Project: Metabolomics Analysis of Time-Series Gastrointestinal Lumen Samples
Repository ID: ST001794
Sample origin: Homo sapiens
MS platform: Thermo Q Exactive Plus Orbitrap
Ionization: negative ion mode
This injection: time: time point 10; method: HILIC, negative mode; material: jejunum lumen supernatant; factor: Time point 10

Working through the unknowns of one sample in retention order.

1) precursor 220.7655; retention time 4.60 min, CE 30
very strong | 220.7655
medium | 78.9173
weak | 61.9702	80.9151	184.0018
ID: Likely inorganic or metal-containing ion.

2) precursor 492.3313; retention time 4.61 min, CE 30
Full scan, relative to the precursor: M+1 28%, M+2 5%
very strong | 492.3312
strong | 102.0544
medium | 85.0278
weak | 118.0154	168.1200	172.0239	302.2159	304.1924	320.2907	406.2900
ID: Tentative composition C28H46NO6-.
Assigned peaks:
  85.0278 C4H5O2-
  102.0544 C4H8NO2-
  172.0239 C6H6NO5-
  406.2900 C24H40NO4-
  492.3312 precursor
Candidates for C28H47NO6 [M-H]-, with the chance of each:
  CC(CCC(=O)NCCCC(=O)O)C1CCC2C3C(O)CC4CC(O)CCC4(C)C3CC(O)C12C (in silico): 6%
  CC(CCC(=O)NCCCC(=O)O)C1CCC2C3C(O)C(O)C4CC(O)CCC4(C)C3CCC12C (in silico): 5%
  CCC(NC(=O)CCC(C)C1CCC2C3C(O)CC4CC(O)CCC4(C)C3CC(O)C12C)C(=O)O (in silico): 5%
  none of these: 84%

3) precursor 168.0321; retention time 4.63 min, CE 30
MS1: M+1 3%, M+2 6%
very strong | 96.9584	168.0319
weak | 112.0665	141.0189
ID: Likely formula C4H11NO4S ([M-H]-, ion C4H10NO4S-). Class: Organic sulfuric acids and derivatives. A better scan would help confirm this.
Assigned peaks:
  96.9584 HO4S-
  168.0319 precursor

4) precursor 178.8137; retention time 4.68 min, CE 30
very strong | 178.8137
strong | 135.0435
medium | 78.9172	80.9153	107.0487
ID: Likely inorganic or metal-containing ion.

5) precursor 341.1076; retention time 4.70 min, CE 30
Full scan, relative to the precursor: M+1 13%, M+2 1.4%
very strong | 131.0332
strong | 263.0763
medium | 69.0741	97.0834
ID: Tentative composition C12H21O11-.
Assigned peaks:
  131.0332 C5H7O4-

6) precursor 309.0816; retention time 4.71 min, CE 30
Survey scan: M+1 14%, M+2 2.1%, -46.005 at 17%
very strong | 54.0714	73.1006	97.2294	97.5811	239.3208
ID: Tentative composition C11H17O10-. A better scan would help confirm this. Much of the strong signal is not assigned to this ion.

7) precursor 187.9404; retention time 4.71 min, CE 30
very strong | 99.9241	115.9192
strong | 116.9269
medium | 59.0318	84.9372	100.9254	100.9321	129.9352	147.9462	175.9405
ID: Likely inorganic or metal-containing ion.

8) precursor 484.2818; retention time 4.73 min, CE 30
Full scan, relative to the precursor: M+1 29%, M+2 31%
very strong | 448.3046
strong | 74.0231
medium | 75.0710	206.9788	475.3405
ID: [M+Cl]- of C26H43NO5; a weak lead is Glycoursodeoxycholic acid, CC(CCC(=O)NCC(=O)O)C1CCC2C3C(O)CC4CC(O)CCC4(C)C3CCC12C or something close to it.
Assigned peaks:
  74.0231 C2H4NO2-
  448.3046 C26H42NO5-
Candidates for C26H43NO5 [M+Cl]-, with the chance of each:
  glycodeoxycholic acid, CC(CCC(=O)NCC(=O)O)C1CCC2C3CCC4CC(O)CCC4(C)C3CC(O)C12C: 30%
  Glycoursodeoxycholic acid, CC(CCC(=O)NCC(=O)O)C1CCC2C3C(O)CC4CC(O)CCC4(C)C3CCC12C: 5%
  none of these: 65%

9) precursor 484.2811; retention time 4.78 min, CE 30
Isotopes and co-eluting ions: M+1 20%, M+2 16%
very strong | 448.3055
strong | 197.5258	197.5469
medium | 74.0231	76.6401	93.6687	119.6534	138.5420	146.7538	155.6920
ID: Tentative composition C26H43ClNO5-. A better scan would help confirm this.

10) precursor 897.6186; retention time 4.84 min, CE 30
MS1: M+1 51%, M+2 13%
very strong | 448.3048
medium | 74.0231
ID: Tentative composition C52H85N2O10-.
Assigned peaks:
  74.0231 C2H4NO2-

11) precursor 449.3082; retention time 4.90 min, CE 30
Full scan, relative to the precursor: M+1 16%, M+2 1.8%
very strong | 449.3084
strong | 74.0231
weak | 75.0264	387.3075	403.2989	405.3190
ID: Likely Glycoursodeoxycholic acid, CC(CCC(=O)NCC(=O)O)C1CCC2C3C(O)CC4CC(O)CCC4(C)C3CCC12C or a close isomer (C26H43NO5, [M-H]-). Class: Steroids and steroid derivatives. What was isolated is the M+1 isotope of that ion.

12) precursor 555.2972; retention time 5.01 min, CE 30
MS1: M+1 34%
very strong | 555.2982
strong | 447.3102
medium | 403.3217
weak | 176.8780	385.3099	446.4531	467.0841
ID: Tentative formulas, best first: C29H47O8S-, score 0.35. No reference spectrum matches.

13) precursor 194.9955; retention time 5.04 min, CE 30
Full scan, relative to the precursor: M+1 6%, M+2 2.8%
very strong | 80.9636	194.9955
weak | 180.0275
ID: Tentative composition C5H7O6S-.
Assigned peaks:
  80.9636 HO3S-
  194.9955 precursor

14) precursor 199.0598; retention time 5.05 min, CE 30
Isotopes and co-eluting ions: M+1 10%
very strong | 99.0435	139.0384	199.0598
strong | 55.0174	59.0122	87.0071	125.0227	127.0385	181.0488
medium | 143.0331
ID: Losses from the precursor: H2O to 181.0488, C2H4O2 to 139.0384. Low-mass fragments fit 87.0071 C3H3O3-. No formula scored well. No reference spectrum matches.

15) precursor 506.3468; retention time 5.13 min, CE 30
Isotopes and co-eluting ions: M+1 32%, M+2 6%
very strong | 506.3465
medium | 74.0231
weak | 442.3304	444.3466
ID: Likely formula C29H49NO6 ([M-H]-, ion C29H48NO6-). Class: Steroids and steroid derivatives.
Assigned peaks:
  74.0231 C2H4NO2-
  442.3304 C28H44NO3-
  444.3466 C28H46NO3-
  506.3465 precursor

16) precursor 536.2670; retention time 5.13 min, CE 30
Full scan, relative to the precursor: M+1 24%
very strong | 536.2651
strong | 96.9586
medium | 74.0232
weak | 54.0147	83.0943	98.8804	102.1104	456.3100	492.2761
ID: Tentative composition C28H42NO7S-. A better scan would help confirm this.
Assigned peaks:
  74.0232 C2H4NO2-
  96.9586 HO4S-
  456.3100 C28H42NO4-
  492.2761 C27H42NO5S-
  536.2651 precursor
Candidates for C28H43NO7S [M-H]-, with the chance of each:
  CC(C(=O)O)N1CC=C(CCC2C(=COS(=O)(=O)O)CCC3C2(C)CCC2C(C)(C)CCCC23C)C1=O: 10%
  none of these: 90%

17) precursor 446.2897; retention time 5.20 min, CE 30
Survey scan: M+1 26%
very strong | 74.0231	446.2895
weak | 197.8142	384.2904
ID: Likely formula C26H41NO5 ([M-H]-, ion C26H40NO5-). A better scan would help confirm this.
Assigned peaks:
  74.0231 C2H4NO2-
  446.2895 precursor
Candidates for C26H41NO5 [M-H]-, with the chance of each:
  7-oxo-glycolithocholate, CC(CCC(=O)NCC(=O)O)C1CCC2C3C(=O)CC4CC(O)CCC4(C)C3CCC12C: 28%
  CC(CCC(=O)NCC(=O)O)C1CCC2C3CCC4CC(O)CCC4(C)C3CC(=O)C12C (in silico): 4%
  none of these: 68%

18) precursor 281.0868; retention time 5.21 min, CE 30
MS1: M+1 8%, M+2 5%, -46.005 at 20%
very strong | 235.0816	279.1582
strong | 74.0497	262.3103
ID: Tentative composition C10H17O9-. A better scan would help confirm this. Much of the strong signal is not assigned to this ion.

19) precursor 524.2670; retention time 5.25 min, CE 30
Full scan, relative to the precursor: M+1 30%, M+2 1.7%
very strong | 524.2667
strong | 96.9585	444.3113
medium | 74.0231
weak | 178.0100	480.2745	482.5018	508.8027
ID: Tentative composition C27H42NO7S-.
Assigned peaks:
  74.0231 C2H4NO2-
  96.9585 HO4S-
  480.2745 C26H42NO5S-
  524.2667 precursor

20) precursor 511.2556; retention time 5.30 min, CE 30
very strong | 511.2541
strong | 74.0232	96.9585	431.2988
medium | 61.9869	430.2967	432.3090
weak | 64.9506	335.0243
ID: Tentative composition C26H40NO7S-. What was isolated is the M+1 isotope of that ion.

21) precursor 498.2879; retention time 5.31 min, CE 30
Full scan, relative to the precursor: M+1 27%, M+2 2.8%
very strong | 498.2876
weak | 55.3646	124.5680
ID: Tentative composition C26H44NO6S-. A better scan would help confirm this.

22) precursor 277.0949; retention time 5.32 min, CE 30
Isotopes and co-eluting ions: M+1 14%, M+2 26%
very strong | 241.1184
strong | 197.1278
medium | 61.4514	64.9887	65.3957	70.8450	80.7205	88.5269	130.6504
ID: Tentative composition C11H18ClN2O4-. A better scan would help confirm this.
Assigned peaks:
  197.1278 C10H17N2O2-
  241.1184 C11H17N2O4-

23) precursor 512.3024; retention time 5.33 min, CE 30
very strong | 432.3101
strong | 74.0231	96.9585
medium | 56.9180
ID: Tentative formulas, best first: C27H46NO6S-, score 0.68. If right, neutral C27H47NO6S, [M-H]-. Assuming C27H46NO6S-: assigned ions: 96.9585 HO4S-, 74.0231 C2H4NO2-. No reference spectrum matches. The spectrum may be mixed.

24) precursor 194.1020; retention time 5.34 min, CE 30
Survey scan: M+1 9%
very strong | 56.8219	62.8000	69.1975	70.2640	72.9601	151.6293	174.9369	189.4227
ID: Tentative composition C7H16NO5-. A better scan would help confirm this. Much of the strong signal is not assigned to this ion.

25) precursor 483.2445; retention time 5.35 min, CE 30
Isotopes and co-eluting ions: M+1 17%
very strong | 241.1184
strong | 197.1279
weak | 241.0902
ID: Tentative composition C22H35N4O8-.
Assigned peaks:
  197.1279 C10H17N2O2-
  241.1184 C11H17N2O4-

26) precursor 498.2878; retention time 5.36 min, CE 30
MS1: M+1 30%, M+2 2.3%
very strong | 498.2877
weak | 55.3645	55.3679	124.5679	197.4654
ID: Tentative composition C26H44NO6S-. A better scan would help confirm this.

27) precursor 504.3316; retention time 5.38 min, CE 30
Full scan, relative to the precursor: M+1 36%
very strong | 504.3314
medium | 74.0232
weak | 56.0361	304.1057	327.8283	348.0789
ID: Tentative composition C29H46NO6-.
Assigned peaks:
  74.0232 C2H4NO2-
  504.3314 precursor
Candidates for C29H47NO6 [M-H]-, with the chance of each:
  CC(=O)OC1CC2CC(C)(O)CCC2(C)C2CCC3(C)C(C(C)CCC(=O)NCC(=O)O)CCC3C12: 4%
  CC(C=CCC(C)C1CCC2C3C(O)CC4CC(O)CCC4(C)C3CC(O)C12C)C(=O)NCC(=O)O (in silico): 3%
  CCC(=O)OC1CC2C(CCC3CC(O)CCC32C)C2CCC(C(C)CCC(=O)NCC(=O)O)C12C: 3%
  none of these: 90%

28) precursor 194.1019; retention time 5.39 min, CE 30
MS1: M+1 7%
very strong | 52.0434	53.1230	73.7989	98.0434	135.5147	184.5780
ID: Tentative composition C7H16NO5-. A better scan would help confirm this. Much of the strong signal is not assigned to this ion.

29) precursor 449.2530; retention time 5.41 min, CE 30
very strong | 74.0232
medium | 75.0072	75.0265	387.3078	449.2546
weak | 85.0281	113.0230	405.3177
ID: Low-mass fragments fit 74.0232 C2H4NO2-. No formula scored well. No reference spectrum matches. The spectrum may be mixed.

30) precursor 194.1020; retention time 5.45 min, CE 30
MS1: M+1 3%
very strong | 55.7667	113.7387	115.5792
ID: Tentative composition C7H16NO5-. A better scan would help confirm this. Much of the strong signal is not assigned to this ion.
